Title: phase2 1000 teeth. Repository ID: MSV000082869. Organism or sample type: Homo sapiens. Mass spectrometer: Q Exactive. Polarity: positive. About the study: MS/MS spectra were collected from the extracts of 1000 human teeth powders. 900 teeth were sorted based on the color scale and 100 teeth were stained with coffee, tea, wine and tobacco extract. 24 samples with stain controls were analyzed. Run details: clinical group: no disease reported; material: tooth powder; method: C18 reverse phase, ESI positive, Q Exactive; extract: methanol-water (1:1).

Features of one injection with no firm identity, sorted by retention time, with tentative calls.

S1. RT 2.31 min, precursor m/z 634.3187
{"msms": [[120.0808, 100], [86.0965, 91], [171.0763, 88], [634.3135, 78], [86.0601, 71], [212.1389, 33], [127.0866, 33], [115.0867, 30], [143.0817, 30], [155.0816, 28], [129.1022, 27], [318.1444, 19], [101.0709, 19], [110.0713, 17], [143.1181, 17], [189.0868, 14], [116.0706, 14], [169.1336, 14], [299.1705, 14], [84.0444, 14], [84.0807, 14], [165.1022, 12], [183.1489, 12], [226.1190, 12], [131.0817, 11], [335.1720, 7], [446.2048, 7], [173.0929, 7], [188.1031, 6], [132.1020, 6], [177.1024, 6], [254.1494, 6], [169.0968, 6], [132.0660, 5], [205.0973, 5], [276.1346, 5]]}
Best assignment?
Small ions: 171.0763 C7H11N2O3+, 155.0816 C7H11N2O2+, 143.1181 C7H15N2O+, 143.0817 C6H11N2O2+, 132.1020 C6H14NO2+, 132.0660 C5H10NO3+, 131.0817 C5H11N2O2+, 129.1022 C6H13N2O+, 127.0866 C6H11N2O+, 120.0808 C8H10N+, 116.0706 C5H10NO2+, 115.0867 C5H11N2O+, 110.0713 C5H8N3+, 101.0709 C4H9N2O+, 86.0965 C5H12N+, 86.0601 C4H8NO+, 84.0807 C5H10N+, 84.0444 C4H6NO+.

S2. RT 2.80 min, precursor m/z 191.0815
{"msms": [[191.0816, 100, "precursor"], [176.0581, 11, "C9H8N2O2+•"], [148.0632, 8, "C8H8N2O+•"], [163.0865, 7, "C9H11N2O+"], [174.0912, 5], [146.0964, 4], [124.0756, 3, "C7H10NO+"], [163.1231, 3], [160.0756, 3], [131.0603, 3, "C8H7N2+"], [149.0708, 3, "C8H9N2O+"], [148.1120, 2], [94.0652, 2, "C6H8N+"], [120.0810, 2, "C8H10N+"], [164.1073, 2], [132.0809, 2, "C9H10N+"], [96.0443, 2, "C5H6NO+"], [161.0709, 2, "C9H9N2O+"], [110.0600, 2, "C6H8NO+"], [149.1072, 2], [150.0915, 2], [105.9629, 2], [80.0495, 2, "C5H6N+"], [162.0790, 2, "C9H10N2O+•"], [108.0806, 1, "C7H10N+"], [131.0854, 1], [134.0963, 1], [146.0602, 1, "C9H8NO+"], [96.0807, 1], [132.0685, 1, "C8H8N2+•"], [135.0919, 1, "C8H11N2+"], [118.0651, 1, "C8H8N+"], [145.1015, 1], [167.9771, 1], [119.0605, 1, "C7H7N2+"], [106.0649, 1, "C7H8N+"]]}
Best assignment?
Ion C10H11N2O2+, likely [M+H]+ of C10H10N2O2; structure open. Estimated probability 0.82.
Possible structures for C10H10N2O2 [M+H]+ (probability): COc1cc(-c2ccc[nH]2)[nH]c1C=O: 0.14; something else: 0.86

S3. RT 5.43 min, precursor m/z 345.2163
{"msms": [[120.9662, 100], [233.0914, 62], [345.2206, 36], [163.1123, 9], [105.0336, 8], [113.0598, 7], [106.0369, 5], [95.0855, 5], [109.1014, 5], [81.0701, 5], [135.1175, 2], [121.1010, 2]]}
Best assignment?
The ion is C16H35NaO4P+. Some main peaks are unassigned, so the spectrum may be mixed.

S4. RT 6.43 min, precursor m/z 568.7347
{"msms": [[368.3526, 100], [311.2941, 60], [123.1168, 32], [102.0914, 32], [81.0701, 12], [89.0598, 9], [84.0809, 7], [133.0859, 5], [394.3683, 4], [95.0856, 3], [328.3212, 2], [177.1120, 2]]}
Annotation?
Small ions: 123.1168 C9H15+, 102.0914 C5H12NO+, 89.0598 C4H9O2+, 84.0809 C5H10N+, 81.0701 C6H9+.
